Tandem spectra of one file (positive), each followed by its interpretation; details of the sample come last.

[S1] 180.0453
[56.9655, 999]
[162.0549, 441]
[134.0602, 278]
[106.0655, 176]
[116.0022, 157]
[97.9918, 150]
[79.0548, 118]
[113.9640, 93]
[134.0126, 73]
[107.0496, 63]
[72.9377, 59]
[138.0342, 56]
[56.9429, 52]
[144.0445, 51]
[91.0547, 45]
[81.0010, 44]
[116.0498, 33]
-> Likely calcium adduct ion: CaC8H12O2+. (p = 0.54). Eluted at 6.1 min.

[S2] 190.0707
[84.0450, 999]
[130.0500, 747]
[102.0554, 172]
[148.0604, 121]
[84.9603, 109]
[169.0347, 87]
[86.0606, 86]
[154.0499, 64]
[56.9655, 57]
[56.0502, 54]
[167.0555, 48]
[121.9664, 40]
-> [M+H]+ of C7H11NO5, probably N-acetyl-dl-glutamic acid, CC(=O)NC(CCC(=O)O)C(=O)O. Likely class: Carboxylic acids and derivatives. (p = 0.84). Eluted at 5.6 min.
Structure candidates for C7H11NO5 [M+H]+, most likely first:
0.84 N-acetyl-dl-glutamic acid, CC(=O)NC(CCC(=O)O)C(=O)O
0.16 other
Peaks:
154.0499: C7H8NO3+
148.0604: C5H10NO4+
130.0500: C5H8NO3+ (*CC(NC(C)=O)C(=O)O)
102.0554: C4H8NO2+
86.0606: C4H8NO+
84.0450: C4H6NO+
56.0502: C3H6N+

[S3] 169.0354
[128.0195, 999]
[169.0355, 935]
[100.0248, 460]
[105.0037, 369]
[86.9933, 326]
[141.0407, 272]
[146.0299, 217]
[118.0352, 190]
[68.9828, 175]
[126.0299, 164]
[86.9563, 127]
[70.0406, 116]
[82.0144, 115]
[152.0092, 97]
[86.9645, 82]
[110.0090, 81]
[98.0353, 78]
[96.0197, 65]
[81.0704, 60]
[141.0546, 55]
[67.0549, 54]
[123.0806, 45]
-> The ion is C5H5N4O3+. Some main peaks are unassigned, so the spectrum may be mixed. Eluted at 5.6 min.

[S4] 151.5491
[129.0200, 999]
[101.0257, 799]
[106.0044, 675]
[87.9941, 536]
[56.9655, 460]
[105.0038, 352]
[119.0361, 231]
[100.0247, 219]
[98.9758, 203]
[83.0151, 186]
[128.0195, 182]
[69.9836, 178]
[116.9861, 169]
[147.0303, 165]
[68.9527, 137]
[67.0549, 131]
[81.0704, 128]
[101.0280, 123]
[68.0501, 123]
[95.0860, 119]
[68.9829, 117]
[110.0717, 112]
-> No confident match or formula. Eluted at 5.8 min.

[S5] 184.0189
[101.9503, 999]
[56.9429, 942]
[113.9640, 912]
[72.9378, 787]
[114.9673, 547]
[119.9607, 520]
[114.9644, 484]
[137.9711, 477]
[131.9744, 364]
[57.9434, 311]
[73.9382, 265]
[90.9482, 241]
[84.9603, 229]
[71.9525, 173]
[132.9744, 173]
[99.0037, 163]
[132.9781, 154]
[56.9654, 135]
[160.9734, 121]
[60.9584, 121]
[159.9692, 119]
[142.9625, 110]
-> Ion formula probably C6H11KNOS+. Another ion of the same compound would help confirm this. Some main peaks are unassigned, so the spectrum may be mixed. Eluted at 6.3 min.

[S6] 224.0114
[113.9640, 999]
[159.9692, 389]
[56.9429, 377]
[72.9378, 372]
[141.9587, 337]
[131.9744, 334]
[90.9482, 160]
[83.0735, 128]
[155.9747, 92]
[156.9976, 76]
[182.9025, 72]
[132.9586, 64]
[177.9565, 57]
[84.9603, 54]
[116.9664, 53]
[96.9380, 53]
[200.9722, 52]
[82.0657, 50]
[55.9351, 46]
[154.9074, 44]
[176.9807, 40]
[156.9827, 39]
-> Likely inorganic or metal-containing ion. (p = 0.80). Eluted at 5.9 min.

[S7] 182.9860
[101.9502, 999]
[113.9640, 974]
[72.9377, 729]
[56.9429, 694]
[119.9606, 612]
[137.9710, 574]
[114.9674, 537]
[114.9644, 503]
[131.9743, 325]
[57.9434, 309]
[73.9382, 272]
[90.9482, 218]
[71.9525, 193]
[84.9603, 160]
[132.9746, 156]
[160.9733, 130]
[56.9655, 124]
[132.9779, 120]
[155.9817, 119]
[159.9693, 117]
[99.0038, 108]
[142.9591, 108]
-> Likely inorganic or metal-containing ion. (p = 0.80). Eluted at 6.3 min.

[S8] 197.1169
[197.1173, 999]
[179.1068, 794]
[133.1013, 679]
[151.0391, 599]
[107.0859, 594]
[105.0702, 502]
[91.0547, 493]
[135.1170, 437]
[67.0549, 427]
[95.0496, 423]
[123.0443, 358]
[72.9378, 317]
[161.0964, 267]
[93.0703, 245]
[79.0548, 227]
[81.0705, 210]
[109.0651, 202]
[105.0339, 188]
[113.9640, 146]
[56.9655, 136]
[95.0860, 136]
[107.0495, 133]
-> Tentatively Loliolide, CC1(C)CC(O)CC2(C)OC(=O)C=C12 or a related isomer (C11H16O3, [M+H]+). (p = 0.64). Eluted at 6.5 min.
Structure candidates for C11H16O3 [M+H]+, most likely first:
0.36 Loliolide, CC1(C)CC(O)CC2(C)OC(=O)C=C12
0.05 9-ethyl-8-hydroxy-4-oxatricyclo[5.2.1.02,6]decan-3-one, CCC1C(O)C2CC1C1C(=O)OCC21
0.04 8-ethyl-9-hydroxy-4-oxatricyclo[5.2.1.02,6]decan-3-one, CCC1C(O)C2CC1C1COC(=O)C21
0.04 8-hydroxy-5,5-dimethyl-4-oxatricyclo[5.2.1.02,6]decan-3-one, CC1(C)OC(=O)C2C3CC(O)C(C3)C21
0.51 other
Peaks:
197.1173: precursor
179.1068: C11H15O2+
161.0964: C11H13O+
135.1170: C10H15+
133.1013: C10H13+
123.0443: C7H7O2+
109.0651: C7H9O+
107.0859: C8H11+
107.0495: C7H7O+
105.0702: C8H9+
105.0339: C7H5O+
95.0860: C7H11+
95.0496: C6H7O+
93.0703: C7H9+
91.0547: C7H7+
81.0705: C6H9+
79.0548: C6H7+
67.0549: C5H7+

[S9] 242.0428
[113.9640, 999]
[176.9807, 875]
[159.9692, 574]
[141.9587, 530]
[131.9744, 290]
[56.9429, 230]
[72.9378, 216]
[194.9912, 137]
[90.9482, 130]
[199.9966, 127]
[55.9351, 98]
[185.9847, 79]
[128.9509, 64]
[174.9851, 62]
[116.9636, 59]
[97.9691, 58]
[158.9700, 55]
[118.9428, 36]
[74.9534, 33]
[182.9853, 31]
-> Likely inorganic or metal-containing ion. (p = 0.80). Eluted at 5.8 min.

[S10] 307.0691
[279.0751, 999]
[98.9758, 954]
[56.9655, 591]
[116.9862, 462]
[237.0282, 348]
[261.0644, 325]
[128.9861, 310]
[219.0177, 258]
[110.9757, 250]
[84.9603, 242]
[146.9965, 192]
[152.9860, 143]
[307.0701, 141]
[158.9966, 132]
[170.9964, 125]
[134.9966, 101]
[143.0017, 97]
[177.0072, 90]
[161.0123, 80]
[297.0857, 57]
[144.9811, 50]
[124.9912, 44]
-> Likely calcium adduct ion: CaC10H19O8+. (p = 0.93). Eluted at 6.2 min.

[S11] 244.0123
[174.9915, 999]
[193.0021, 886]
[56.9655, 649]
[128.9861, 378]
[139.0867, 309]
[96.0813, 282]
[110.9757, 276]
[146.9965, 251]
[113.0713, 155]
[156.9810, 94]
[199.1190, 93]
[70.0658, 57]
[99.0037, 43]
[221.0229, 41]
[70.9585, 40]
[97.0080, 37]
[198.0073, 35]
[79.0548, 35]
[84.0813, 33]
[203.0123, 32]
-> Likely calcium adduct ion: CaC7H10NO6+. (p = 0.53). Eluted at 5.7 min.

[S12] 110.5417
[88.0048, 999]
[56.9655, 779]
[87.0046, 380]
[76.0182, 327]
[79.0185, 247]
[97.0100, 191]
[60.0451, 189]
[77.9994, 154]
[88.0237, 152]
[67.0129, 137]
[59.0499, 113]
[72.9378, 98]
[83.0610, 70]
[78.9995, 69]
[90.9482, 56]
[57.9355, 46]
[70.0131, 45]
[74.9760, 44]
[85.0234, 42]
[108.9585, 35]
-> Not annotated. Eluted at 6.0 min.

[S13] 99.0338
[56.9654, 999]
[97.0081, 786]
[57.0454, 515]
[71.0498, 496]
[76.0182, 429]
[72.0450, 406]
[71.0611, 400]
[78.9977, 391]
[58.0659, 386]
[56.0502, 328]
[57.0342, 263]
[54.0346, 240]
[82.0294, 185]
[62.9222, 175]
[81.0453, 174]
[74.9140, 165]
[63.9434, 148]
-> Fragments with one fitting formula: 82.0294 C4H4NO+, 57.0342 C3H5O+. Eluted at 6.0 min.

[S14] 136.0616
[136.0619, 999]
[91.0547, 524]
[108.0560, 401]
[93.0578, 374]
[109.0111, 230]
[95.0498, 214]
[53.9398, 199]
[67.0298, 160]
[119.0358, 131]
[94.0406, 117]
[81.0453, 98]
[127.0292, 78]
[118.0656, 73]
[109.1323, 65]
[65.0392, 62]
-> The ion is C5H6N5+. Eluted at 6.7 min.

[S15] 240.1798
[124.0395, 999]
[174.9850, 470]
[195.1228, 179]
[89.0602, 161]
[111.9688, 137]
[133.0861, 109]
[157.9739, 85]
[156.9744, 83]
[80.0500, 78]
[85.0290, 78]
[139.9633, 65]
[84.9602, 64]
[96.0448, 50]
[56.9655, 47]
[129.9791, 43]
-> Ion formula probably C10H26NO5+. The call may need more than this one scan. Eluted at 6.1 min.

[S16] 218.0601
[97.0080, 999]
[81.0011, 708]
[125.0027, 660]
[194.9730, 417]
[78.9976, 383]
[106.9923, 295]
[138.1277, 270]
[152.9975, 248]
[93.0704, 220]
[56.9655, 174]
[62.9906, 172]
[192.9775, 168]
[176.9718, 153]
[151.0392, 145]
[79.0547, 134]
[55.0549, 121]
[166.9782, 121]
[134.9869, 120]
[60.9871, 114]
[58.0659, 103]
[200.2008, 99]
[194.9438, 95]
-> Fragments with one fitting formula: 93.0704 C7H9+, 79.0547 C6H7+, 55.0549 C4H7+. Eluted at 6.3 min.

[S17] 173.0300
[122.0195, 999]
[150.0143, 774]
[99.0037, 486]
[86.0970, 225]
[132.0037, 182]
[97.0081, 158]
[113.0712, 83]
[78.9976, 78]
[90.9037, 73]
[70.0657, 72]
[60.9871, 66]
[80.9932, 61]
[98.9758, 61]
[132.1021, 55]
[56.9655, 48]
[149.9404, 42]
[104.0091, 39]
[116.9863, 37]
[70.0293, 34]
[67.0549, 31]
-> No annotation. Eluted at 5.6 min.

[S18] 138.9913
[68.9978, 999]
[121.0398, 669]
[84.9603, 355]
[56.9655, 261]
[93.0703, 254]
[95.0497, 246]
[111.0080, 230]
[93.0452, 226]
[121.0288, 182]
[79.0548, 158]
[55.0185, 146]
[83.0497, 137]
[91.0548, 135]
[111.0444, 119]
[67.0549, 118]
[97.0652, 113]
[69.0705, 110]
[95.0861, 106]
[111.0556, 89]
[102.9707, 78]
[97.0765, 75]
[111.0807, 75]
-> Mass differences fit 3 H2O to 84.9603. Eluted at 5.5 min.

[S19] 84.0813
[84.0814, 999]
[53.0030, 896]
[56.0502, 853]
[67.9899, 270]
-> Ion formula probably C5H10N+. Eluted at 5.8 min.

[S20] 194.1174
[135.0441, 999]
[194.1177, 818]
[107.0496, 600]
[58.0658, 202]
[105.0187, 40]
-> [M]+ of C11H16NO2; best candidate, uncertain: (4-carboxyphenyl)methyl-trimethylazanium, C[N+](C)(C)Cc1ccc(C(=O)O)cc1. (p = 0.56). Eluted at 5.6 min.
Structure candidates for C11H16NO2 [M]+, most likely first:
0.56 (4-carboxyphenyl)methyl-trimethylazanium, C[N+](C)(C)Cc1ccc(C(=O)O)cc1
0.06 (3-carboxyphenyl)methyl-trimethylazanium, C[N+](C)(C)Cc1cccc(C(=O)O)c1
0.38 other
Peaks:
194.1177: precursor
135.0441: C8H7O2+
107.0496: C7H7O+
58.0658: C3H8N+

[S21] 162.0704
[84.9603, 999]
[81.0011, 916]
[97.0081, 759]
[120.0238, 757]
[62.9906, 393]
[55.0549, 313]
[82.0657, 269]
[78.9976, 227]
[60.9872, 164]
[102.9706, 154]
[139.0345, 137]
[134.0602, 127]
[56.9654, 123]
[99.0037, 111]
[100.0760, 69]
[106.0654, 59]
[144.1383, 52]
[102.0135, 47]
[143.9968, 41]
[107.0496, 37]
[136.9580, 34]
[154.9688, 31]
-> Mass differences fit C3H6 to 120.0238. Fragments with one fitting formula: 100.0760 C5H10NO+, 82.0657 C5H8N+, 55.0549 C4H7+. Eluted at 6.3 min.

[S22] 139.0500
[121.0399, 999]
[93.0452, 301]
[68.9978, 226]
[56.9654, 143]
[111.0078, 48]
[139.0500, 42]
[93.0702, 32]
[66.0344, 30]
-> [M+H]+ of C6H6N2O2; best candidate, uncertain: Urocanic acid, O=C(O)C=Cc1cnc[nH]1. (p = 0.67). Eluted at 5.5 min.
Structure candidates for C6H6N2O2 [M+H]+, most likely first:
0.67 Urocanic acid, O=C(O)C=Cc1cnc[nH]1
0.08 2-(1H-pyrimidin-6-ylidene)acetic acid, O=C(O)C=C1C=CN=CN1
0.25 other
Peaks:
139.0500: precursor
121.0399: C6H5N2O+
93.0452: C5H5N2+
68.9978: C3HO2+

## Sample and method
Organism: Arabidopsis thaliana
Acquired on: Q Exactive
Treatment: wounding
Material: leaves
Method: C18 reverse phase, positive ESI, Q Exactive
Time: 3 h after wounding
Extract: methanol-water (1:1)
Genotype: wild type (Col)
Setting: far-red enriched light
Project: Athaliana WT mutant 0-6h positive mode
MassIVE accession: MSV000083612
